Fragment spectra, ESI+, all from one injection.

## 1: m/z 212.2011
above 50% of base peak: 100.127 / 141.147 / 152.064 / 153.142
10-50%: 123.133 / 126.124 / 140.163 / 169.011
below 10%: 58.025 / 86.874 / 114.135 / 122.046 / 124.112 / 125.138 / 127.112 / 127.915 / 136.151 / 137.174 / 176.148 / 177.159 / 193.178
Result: Best ion formula, uncertain: C13H26NO+. Observed at 1946 s.

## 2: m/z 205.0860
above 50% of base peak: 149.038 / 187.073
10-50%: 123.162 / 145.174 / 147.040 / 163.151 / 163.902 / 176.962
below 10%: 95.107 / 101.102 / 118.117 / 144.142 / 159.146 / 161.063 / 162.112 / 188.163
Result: Best ion formula, uncertain: C12H13O3+. Observed at 1907 s.

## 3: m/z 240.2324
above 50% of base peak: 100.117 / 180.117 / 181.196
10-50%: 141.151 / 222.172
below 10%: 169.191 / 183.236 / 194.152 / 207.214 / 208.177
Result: Best ion formula, uncertain: C15H30NO+. Observed at 1925 s.

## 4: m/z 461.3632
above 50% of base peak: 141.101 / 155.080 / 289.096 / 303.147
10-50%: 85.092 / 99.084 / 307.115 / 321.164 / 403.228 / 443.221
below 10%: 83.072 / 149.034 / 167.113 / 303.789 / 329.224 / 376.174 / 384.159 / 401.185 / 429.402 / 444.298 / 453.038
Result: Best ion formula, uncertain: C29H49O4+. This scan alone may not settle the call. Some main peaks are unassigned, so the spectrum may be mixed. Observed at 1971 s.

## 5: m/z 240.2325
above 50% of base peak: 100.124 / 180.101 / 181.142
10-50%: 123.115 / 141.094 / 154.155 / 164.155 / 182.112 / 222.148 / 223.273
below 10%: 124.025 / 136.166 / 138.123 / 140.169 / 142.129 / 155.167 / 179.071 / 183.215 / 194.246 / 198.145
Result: Best ion formula, uncertain: C15H30NO+. Observed at 1993 s.

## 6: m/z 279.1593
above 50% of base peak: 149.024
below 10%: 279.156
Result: Ion C16H23O4+, likely [M+H]+ of C16H22O4; structure open. Likely class: Benzene and substituted derivatives. Estimated probability 0.78. Observed at 1938 s.
Possible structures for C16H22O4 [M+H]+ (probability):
- Dibutyl phthalate, CCCCOC(=O)c1ccccc1C(=O)OCCCC, p=30%
- Octyl hydrogen phthalate, CCCCCCCCOC(=O)c1ccccc1C(=O)O, p=7%
- Diisobutyl phthalate, CC(C)COC(=O)c1ccccc1C(=O)OCC(C)C, p=7%
- something else, p=56%
Fragment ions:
- 149.024 C8H5O3+ loss of C8H18O

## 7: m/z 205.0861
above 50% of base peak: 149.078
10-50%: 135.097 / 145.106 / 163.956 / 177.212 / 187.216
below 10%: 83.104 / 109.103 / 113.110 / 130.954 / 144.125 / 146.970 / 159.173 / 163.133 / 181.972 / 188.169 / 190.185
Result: Best ion formula, uncertain: C12H13O3+. This scan alone may not settle the call. Some main peaks are unassigned, so the spectrum may be mixed. Observed at 1963 s.

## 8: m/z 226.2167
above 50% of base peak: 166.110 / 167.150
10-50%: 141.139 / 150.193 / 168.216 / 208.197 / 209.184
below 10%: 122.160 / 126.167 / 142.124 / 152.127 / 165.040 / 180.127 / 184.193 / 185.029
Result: Best ion formula, uncertain: C14H28NO+. This scan alone may not settle the call. Observed at 1946 s.

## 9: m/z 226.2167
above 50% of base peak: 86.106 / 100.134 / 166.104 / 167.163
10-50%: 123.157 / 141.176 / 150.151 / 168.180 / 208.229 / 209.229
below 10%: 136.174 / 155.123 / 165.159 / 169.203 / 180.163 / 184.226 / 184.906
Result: Best ion formula, uncertain: C14H28NO+. This scan alone may not settle the call. Some main peaks are unassigned, so the spectrum may be mixed. Observed at 1921 s.

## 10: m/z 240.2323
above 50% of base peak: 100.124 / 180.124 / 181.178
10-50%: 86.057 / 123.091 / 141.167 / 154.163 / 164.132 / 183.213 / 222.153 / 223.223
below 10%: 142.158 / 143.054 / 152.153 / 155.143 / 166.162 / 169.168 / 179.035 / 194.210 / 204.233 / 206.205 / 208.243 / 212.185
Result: Best ion formula, uncertain: C15H30NO+. Observed at 1948 s.

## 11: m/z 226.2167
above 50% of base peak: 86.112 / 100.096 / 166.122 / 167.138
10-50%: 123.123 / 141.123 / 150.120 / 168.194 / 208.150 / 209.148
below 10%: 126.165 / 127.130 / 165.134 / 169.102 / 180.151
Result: Best ion formula, uncertain: C14H28NO+. This scan alone may not settle the call. Some main peaks are unassigned, so the spectrum may be mixed. Observed at 2013 s.

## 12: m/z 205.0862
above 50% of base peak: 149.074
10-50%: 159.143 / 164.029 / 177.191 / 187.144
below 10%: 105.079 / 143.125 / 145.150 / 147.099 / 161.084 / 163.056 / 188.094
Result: Best ion formula, uncertain: C12H13O3+. This scan alone may not settle the call. Some main peaks are unassigned, so the spectrum may be mixed. Observed at 1941 s.

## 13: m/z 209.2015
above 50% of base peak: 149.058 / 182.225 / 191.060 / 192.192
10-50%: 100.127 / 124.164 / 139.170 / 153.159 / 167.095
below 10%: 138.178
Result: Best ion formula, uncertain: C13H25N2+. This scan alone may not settle the call. Observed at 1928 s.

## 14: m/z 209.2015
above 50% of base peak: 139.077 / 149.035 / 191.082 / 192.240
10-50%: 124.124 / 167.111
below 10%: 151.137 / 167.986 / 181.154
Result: Best ion formula, uncertain: C13H25N2+. This scan alone may not settle the call. Observed at 1951 s.

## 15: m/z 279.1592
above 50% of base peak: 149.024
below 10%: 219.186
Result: Ion C16H23O4+, likely [M+H]+ of C16H22O4; structure open. Estimated probability 0.90. Observed at 2005 s.
Possible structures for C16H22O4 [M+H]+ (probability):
- Diisobutyl phthalate, CC(C)COC(=O)c1ccccc1C(=O)OCC(C)C, p=30%
- Dibutyl phthalate, CCCCOC(=O)c1ccccc1C(=O)OCCCC, p=7%
- Octyl hydrogen phthalate, CCCCCCCCOC(=O)c1ccccc1C(=O)O, p=6%
- something else, p=57%
Fragment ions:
- 149.024 C8H5O3+ loss of C8H18O

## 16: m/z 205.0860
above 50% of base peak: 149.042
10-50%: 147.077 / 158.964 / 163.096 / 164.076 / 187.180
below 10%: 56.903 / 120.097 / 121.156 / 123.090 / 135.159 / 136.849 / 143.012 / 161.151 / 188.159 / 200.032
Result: Best ion formula, uncertain: C12H13O3+. This scan alone may not settle the call. Some main peaks are unassigned, so the spectrum may be mixed. Observed at 1997 s.

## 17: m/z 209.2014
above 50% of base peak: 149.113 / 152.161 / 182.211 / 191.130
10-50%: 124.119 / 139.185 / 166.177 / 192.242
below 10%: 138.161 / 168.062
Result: Best ion formula, uncertain: C13H25N2+. This scan alone may not settle the call. Observed at 2018 s.

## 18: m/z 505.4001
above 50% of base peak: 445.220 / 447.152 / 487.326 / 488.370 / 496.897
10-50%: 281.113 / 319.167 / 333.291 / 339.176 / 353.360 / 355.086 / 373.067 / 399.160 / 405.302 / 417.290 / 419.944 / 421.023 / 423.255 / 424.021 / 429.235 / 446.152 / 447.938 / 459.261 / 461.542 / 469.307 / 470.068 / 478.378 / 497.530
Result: Best ion formula, uncertain: C30H53N2O4+. This scan alone may not settle the call. Some main peaks are unassigned, so the spectrum may be mixed. Observed at 1906 s.

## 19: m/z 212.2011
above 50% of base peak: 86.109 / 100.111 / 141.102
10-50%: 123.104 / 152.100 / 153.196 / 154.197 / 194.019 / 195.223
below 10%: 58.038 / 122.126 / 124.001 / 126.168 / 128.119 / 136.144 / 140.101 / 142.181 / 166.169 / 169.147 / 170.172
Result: Best ion formula, uncertain: C13H26NO+. Observed at 1970 s.

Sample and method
Mass spectrometer: LTQ Velos ETD
Study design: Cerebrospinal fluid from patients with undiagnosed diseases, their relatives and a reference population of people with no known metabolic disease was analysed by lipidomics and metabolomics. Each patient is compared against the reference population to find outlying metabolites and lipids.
Run details: method: LC-MS/MS lipidomics, positive mode; run type: pooled QC
Project: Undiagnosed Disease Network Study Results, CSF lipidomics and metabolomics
